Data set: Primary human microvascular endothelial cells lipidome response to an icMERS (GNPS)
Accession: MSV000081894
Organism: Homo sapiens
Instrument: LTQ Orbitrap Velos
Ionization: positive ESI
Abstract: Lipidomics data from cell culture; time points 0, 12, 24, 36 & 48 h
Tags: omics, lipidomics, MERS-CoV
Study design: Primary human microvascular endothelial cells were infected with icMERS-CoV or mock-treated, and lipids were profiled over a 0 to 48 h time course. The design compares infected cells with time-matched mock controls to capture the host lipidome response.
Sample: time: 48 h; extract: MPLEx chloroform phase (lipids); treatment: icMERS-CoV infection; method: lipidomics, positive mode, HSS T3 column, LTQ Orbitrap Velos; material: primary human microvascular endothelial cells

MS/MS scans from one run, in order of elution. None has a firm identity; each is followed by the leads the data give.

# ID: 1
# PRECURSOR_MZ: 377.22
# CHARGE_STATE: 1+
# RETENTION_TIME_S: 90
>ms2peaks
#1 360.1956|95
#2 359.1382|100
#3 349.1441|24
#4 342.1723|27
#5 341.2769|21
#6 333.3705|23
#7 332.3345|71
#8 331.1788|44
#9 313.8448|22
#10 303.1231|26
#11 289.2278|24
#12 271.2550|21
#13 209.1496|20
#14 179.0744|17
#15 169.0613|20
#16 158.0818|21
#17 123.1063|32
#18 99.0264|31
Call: No formula scored well. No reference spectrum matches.

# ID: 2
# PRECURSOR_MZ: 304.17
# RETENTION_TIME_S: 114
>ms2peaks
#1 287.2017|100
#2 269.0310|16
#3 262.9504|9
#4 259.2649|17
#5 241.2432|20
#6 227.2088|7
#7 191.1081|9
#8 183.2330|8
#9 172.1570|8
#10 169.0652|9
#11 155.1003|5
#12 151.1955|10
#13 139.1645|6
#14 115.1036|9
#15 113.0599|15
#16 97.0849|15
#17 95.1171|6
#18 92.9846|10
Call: Fragments with one fitting formula: 113.0599 C6H9O2+. No formula scored well. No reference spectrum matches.

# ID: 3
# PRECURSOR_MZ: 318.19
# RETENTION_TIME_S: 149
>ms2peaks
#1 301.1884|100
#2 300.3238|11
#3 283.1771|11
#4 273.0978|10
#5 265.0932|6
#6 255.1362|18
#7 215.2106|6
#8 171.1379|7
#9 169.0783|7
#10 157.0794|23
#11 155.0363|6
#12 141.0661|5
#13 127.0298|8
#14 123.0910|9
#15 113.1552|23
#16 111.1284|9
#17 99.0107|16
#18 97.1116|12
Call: Fragments with one fitting formula: 171.1379 C10H19O2+, 123.0910 C7H11N2+. No formula scored well. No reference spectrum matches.

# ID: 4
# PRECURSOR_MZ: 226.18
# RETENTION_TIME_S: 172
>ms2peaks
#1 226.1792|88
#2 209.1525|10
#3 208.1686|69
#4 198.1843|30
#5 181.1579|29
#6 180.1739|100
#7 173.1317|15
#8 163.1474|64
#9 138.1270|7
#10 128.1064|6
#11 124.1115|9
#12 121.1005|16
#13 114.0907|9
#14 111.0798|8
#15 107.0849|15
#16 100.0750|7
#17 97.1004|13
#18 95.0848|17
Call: Fragments with one fitting formula: 163.1474 C12H19+, 138.1270 C9H16N+, 124.1115 C8H14N+, 121.1005 C9H13+, 107.0849 C8H11+, 97.1004 C7H13+, 95.0848 C7H11+. No formula scored well. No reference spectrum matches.

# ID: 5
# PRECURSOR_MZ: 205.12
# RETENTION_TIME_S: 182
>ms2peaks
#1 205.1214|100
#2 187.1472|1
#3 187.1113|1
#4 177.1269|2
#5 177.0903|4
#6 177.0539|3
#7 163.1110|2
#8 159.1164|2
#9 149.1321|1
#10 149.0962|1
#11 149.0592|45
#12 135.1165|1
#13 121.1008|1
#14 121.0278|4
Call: No formula scored well. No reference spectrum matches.

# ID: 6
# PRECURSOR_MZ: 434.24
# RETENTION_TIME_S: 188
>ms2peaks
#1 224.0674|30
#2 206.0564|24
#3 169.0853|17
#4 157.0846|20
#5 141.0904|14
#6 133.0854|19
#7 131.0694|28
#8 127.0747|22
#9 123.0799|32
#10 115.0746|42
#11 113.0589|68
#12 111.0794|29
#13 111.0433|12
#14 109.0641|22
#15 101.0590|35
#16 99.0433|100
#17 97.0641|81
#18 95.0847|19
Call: Fragments with one fitting formula: 95.0847 C7H11+. No formula scored well. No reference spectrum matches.

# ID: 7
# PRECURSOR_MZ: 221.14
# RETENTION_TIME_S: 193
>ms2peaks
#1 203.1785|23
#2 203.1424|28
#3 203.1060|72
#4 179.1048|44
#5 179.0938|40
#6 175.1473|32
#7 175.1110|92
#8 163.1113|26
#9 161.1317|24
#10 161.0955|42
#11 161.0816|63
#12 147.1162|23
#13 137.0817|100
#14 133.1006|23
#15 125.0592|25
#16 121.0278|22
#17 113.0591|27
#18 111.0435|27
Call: Fragments with one fitting formula: 163.1113 C11H15O+, 161.1317 C12H17+, 147.1162 C11H15+. No formula scored well. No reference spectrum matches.

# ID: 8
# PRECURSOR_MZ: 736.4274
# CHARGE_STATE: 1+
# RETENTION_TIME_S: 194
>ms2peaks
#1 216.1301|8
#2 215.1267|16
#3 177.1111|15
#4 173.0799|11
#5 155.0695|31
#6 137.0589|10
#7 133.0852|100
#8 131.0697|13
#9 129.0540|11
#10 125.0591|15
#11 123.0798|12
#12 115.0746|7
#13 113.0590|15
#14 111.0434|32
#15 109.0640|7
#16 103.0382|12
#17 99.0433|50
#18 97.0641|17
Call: Fragments with one fitting formula: 103.0382 C4H7O3+. No formula scored well. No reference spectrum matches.

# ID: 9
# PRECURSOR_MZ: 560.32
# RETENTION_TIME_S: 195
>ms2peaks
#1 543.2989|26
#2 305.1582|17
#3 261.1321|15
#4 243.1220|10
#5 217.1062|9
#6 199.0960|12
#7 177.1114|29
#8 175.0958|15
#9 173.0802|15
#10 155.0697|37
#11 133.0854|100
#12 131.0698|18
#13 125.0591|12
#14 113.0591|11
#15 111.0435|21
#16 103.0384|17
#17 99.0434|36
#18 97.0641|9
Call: Fragments with one fitting formula: 103.0384 C4H7O3+. No formula scored well. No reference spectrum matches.

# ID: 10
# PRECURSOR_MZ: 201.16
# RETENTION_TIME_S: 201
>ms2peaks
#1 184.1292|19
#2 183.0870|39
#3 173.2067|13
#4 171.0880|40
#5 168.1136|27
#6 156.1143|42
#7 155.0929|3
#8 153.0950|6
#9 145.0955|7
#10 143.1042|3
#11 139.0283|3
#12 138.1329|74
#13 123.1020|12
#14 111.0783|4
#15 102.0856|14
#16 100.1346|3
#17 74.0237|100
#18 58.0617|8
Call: Fragments with one fitting formula: 145.0955 C6H13N2O2+, 74.0237 C2H4NO2+. No formula scored well. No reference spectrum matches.

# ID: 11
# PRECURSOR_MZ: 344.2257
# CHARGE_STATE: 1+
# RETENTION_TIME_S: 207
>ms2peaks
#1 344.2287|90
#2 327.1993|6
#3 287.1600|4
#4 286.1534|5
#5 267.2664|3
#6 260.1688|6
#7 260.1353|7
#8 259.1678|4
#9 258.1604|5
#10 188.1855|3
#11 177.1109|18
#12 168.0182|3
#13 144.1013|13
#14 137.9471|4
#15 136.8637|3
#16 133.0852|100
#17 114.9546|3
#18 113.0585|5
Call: No formula scored well. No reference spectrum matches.

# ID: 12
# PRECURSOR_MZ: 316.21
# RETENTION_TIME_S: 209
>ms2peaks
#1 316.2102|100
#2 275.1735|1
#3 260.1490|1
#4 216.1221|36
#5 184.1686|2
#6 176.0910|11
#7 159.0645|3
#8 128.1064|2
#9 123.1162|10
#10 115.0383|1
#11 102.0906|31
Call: Fragments with one fitting formula: 123.1162 C9H15+. No formula scored well. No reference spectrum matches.

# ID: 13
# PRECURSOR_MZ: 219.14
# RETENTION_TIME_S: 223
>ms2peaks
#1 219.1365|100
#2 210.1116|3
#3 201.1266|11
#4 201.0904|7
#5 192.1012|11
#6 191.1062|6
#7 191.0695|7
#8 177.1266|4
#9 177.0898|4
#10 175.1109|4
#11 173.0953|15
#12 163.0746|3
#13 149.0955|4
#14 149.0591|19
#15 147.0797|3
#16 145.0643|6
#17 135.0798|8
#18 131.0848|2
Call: No formula scored well. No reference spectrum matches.

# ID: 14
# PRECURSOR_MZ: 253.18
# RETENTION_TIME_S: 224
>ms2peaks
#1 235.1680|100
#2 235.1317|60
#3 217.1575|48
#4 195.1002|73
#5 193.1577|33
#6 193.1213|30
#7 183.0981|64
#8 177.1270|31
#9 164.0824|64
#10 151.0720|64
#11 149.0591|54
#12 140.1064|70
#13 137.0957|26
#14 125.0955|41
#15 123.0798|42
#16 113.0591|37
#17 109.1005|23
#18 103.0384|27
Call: Fragments with one fitting formula: 109.1005 C8H13+, 103.0384 C4H7O3+. No formula scored well. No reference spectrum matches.

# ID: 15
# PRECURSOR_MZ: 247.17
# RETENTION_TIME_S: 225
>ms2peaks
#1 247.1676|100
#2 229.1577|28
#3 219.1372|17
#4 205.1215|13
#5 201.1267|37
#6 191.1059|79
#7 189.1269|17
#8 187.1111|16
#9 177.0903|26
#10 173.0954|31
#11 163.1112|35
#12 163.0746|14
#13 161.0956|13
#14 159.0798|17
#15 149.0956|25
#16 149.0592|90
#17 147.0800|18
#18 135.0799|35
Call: No formula scored well. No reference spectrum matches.
